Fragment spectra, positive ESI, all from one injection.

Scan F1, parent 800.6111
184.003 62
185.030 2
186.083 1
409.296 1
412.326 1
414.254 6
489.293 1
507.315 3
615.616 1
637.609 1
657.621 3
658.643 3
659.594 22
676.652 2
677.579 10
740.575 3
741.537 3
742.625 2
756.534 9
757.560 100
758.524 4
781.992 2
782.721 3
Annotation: C45H87NO8P+; most likely C45H86NO8P as [M+H]+. No structure assigned. Elutes at 57.5 min.
Assigned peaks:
  659.594 C43H79O4+
  757.560 C42H80NO8P+•

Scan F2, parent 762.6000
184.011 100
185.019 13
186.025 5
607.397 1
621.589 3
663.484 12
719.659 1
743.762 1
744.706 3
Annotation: Tentative composition C42H85NO8P+. This scan alone may not settle the call. Elutes at 57.6 min.

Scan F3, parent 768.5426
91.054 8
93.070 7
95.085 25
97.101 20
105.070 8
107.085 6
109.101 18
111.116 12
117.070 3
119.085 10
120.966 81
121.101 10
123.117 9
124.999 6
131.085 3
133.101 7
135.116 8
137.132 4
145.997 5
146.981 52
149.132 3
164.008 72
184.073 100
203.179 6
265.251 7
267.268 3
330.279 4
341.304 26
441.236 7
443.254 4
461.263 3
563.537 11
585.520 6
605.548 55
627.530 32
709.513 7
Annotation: Fragments with one fitting formula: 135.116 C10H15+, 133.101 C10H13+, 123.117 C9H15+, 121.101 C9H13+, 119.085 C9H11+, 111.116 C8H15+, 109.101 C8H13+, 107.085 C8H11+, 105.070 C8H9+, 97.101 C7H13+, 95.085 C7H11+, 93.070 C7H9+, 91.054 C7H7+. Formula: undetermined. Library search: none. Elutes at 57.6 min.

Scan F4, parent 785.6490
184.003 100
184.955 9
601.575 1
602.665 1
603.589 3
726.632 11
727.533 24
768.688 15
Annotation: Tentative composition C45H90N2O6P+. Elutes at 58.1 min.

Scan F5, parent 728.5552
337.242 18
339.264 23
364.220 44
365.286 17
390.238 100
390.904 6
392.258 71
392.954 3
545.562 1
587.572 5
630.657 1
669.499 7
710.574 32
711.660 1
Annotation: A weak lead: PC 33:1, C41H80NO8P, [M+H-H2O]+. This scan alone may not settle the call. Elutes at 58.1 min.
Assigned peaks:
  339.264 C17H40O4P+
  390.238 C19H37NO5P+
  392.258 C26H34NO2+
  587.572 C40H75O2+

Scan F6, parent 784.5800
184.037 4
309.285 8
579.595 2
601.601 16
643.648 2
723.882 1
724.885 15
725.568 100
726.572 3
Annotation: A weak lead: PC 34:0, C42H84NO8P, [M+Na]+. This ion alone may not settle the call. Elutes at 57.9 min.

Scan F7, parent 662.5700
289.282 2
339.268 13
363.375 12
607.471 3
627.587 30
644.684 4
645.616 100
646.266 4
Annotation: Tentative composition C41H76NO5+. This scan alone may not settle the call. Much of the strong signal is not assigned to this ion. Elutes at 57.8 min.

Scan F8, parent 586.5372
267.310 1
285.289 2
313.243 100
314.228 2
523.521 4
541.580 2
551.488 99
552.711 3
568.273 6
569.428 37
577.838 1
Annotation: Tentative composition C35H72NO5+. This scan alone may not settle the call. Elutes at 58.3 min.

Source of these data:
Species: Mus musculus
MS platform: LTQ Orbitrap Velos
Study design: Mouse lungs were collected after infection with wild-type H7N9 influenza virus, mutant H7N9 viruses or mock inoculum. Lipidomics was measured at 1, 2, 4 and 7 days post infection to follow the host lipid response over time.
Sample metadata: material: lung; method: lipidomics LC-MS/MS positive mode, LTQ Orbitrap Velos; time: 2 days
Dataset: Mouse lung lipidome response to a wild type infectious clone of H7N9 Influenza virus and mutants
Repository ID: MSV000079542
